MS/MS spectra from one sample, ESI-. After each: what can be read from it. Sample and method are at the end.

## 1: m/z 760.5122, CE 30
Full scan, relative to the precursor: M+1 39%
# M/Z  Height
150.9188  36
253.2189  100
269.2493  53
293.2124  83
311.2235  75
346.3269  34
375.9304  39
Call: Tentative composition C40H75NO10P-. Retention time: 7.1 min.
Fragment ions: 269.2493 = C17H33O2-; 293.2124 = C18H29O3-; 311.2235 = C18H31O4-

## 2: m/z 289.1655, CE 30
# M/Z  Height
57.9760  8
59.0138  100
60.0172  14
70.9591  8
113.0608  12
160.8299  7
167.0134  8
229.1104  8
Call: C14H25O6-; most likely C14H26O6 as [M-H]-. No structure assigned. This scan alone may not settle the call. The spectrum may be mixed. Retention time: 7.1 min.
Fragment ions: 59.0138 = C2H3O2-; 113.0608 = C6H9O2-

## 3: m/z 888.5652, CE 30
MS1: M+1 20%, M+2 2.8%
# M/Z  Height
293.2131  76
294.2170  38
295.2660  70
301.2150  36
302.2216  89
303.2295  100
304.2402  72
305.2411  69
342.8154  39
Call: Tentative composition C50H81NO10P-. What was isolated is the M+2 isotope of that ion. Retention time: 7.4 min.

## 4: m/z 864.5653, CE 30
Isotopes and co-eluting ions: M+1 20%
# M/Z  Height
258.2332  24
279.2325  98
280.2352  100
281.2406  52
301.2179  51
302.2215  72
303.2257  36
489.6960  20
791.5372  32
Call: Tentative composition C48H81NO10P-. What was isolated is the M+2 isotope of that ion. Retention time: 8.0 min.

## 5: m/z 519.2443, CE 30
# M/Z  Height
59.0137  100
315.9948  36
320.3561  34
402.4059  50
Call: Tentative composition C24H39O12-. Another ion of the same compound would help confirm this. Much of the strong signal is not assigned to this ion. The spectrum may be mixed. Retention time: 8.0 min.

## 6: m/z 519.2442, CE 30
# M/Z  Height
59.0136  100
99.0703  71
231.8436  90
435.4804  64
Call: Tentative composition C24H39O12-. Another ion of the same compound would help confirm this. Much of the strong signal is not assigned to this ion. The spectrum may be mixed. Retention time: 8.4 min.

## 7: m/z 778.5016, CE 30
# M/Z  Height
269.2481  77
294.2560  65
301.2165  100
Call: Tentative composition C43H73NO9P-. Retention time: 8.4 min.
Fragment ions: 269.2481 = C17H33O2-; 301.2165 = C20H29O2-

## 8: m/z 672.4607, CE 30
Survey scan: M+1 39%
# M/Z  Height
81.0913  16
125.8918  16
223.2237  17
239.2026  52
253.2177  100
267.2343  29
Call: C36H67NO8P-; most likely C36H68NO8P as [M-H]-. No structure assigned. Likely class: Glycerophospholipids. Retention time: 8.7 min.
Fragment ions: 239.2026 = C15H27O2-; 253.2177 = C16H29O2-

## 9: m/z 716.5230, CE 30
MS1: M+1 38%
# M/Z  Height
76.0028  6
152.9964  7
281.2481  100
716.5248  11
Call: Likely the lipid PE 34:1 (C39H76NO8P, [M-H]-). Retention time: 8.9 min.
Fragment ions: 152.9964 = C3H6O5P-; 281.2481 = C18H33O2-; 716.5248 = C39H75NO8P- (precursor)

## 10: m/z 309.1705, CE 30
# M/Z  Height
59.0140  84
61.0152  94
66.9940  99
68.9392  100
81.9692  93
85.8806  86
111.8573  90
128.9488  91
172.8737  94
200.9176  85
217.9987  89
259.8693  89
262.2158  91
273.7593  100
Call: Tentative composition C17H25O5-. Another ion of the same compound would help confirm this. Much of the strong signal is not assigned to this ion. The spectrum may be mixed. Retention time: 9.0 min.

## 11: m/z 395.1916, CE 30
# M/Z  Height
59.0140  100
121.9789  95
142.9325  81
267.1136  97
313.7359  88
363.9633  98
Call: Tentative composition C17H31O10-. Another ion of the same compound would help confirm this. Much of the strong signal is not assigned to this ion. The spectrum may be mixed. Retention time: 9.0 min.

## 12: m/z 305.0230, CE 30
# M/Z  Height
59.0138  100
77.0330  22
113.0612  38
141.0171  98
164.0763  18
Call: Likely salt cluster ion: C8H12O8Na3-. The spectrum may be mixed. Retention time: 9.1 min.

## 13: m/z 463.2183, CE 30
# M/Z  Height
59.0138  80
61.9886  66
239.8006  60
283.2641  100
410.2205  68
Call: Tentative composition C21H35O11-. Another ion of the same compound would help confirm this. Much of the strong signal is not assigned to this ion. The spectrum may be mixed. Retention time: 9.1 min.

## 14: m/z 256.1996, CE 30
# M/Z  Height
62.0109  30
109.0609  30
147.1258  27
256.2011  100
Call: Tentative composition C15H27O3-. What was isolated is the M+1 isotope of that ion. The spectrum may be mixed. Retention time: 9.5 min.

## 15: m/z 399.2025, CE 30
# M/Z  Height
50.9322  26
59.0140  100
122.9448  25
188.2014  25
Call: The ion is C20H31O8-. This scan alone may not settle the call. The spectrum may be mixed. Retention time: 9.6 min.
Fragment ions: 59.0140 = C2H3O2-

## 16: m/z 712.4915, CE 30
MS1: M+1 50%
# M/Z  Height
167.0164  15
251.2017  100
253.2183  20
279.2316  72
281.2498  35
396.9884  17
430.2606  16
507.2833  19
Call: C39H71NO8P-; most likely C39H72NO8P as [M-H]-. No structure assigned. Retention time: 9.9 min.

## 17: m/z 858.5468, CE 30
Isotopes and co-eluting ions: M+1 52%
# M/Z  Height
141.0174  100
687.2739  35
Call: Tentative composition C43H82NNaO12P-. Another ion of the same compound would help confirm this. Retention time: 9.9 min.
Fragment ions: 141.0174 = C4H6NaO4-

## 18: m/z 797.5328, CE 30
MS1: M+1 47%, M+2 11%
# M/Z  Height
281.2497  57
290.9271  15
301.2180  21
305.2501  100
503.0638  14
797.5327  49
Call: The ion is C44H78O10P-. Retention time: 9.9 min.

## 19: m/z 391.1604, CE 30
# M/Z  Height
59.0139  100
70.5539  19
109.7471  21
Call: The ion is C17H27O10-. Another ion of the same compound would help confirm this. The spectrum may be mixed. Retention time: 10.3 min.
Fragment ions: 59.0139 = C2H3O2-

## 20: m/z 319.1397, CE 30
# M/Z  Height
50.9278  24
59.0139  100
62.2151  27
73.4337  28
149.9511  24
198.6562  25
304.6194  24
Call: The ion is C14H23O8-. This scan alone may not settle the call. Much of the strong signal is not assigned to this ion. The spectrum may be mixed. Retention time: 10.3 min.

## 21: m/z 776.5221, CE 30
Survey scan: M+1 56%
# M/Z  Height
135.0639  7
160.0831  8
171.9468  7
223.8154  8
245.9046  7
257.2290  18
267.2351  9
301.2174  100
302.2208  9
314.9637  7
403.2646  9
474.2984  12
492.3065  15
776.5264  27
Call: Tentative composition C44H75NO8P-. Retention time: 10.6 min.
Fragment ions: 301.2174 = C20H29O2-; 403.2646 = C28H35O2-; 474.2984 = C24H45NO6P-; 776.5264 = C44H75NO8P- (precursor)

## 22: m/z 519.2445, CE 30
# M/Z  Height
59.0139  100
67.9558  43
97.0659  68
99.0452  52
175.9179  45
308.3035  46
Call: Tentative composition C24H39O12-. Another ion of the same compound would help confirm this. The spectrum may be mixed. Retention time: 10.9 min.
Fragment ions: 59.0139 = C2H3O2-; 97.0659 = C6H9O-; 99.0452 = C5H7O2-

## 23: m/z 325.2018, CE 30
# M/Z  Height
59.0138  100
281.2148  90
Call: Tentative composition C18H29O5-. Another ion of the same compound would help confirm this. The spectrum may be mixed. Retention time: 11.0 min.
Fragment ions: 59.0138 = C2H3O2-

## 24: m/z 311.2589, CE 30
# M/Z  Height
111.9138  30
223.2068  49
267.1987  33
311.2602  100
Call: The ion is C19H35O3-. The spectrum may be mixed. Retention time: 11.8 min.

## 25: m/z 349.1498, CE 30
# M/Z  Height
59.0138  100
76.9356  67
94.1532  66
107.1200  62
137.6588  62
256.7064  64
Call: Tentative composition C15H25O9-. Much of the strong signal is not assigned to this ion. The spectrum may be mixed. Retention time: 12.6 min.

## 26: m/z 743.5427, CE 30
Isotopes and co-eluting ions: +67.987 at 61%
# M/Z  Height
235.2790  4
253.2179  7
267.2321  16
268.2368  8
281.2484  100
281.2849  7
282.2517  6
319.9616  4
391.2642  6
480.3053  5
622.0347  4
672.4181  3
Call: A weak lead: PE 36:2, C41H78NO8P, [M-H]-. What was isolated is the M+1 isotope of that ion. Retention time: 13.4 min.

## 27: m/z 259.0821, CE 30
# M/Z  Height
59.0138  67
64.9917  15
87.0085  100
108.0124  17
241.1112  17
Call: C11H15O7-; most likely C11H16O7 as [M-H]-. No structure assigned. The spectrum may be mixed. Retention time: 13.9 min.
Possible structures for C11H16O7 [M-H]- (probability): 0.12 CC(=O)C1(O)OC(C)C(O)(C(C)=O)C1(O)C(C)=O; 0.04 CC(=O)OC1C(C)OC(O)(C(C)=O)C1(O)C(C)=O; 0.04 CC(=O)OC1C(C)OC(O)(C(C)=O)C1OC(C)=O; 0.80 none of these
Fragment ions: 59.0138 = C2H3O2-; 87.0085 = C3H3O3-

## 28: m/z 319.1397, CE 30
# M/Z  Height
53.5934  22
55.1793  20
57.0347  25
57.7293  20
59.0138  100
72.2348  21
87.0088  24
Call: The ion is C14H23O8-. Another ion of the same compound would help confirm this. The spectrum may be mixed. Retention time: 14.9 min.
Fragment ions: 57.0347 = C3H5O-; 59.0138 = C2H3O2-; 87.0088 = C3H3O3-

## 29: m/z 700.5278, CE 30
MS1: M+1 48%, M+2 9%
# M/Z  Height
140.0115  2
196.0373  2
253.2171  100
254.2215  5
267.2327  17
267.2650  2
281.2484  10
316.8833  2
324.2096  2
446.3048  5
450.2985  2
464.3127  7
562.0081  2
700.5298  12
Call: C39H75NO7P-; most likely C39H76NO7P as [M-H]-. No structure assigned. Retention time: 15.1 min.
Fragment ions: 253.2171 = C16H29O2-; 267.2327 = C17H31O2-; 281.2484 = C18H33O2-; 446.3048 = C23H45NO5P-; 700.5298 = C39H75NO7P- (precursor)

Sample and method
Organism or sample type: Caenorhabditis elegans
Mass spectrometer: Thermo Orbitrap ID-X Tribrid
Study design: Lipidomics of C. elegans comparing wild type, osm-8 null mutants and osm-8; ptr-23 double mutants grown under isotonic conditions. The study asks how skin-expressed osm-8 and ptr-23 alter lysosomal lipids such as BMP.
Sample metadata: medium: NGM plates with OP50, 51 mM NaCl; method: negative mode lipidomics, C18; material: whole worms (day 1 adults); time: day 1 adult; genotype: osm-8(dr170) mutant
Project: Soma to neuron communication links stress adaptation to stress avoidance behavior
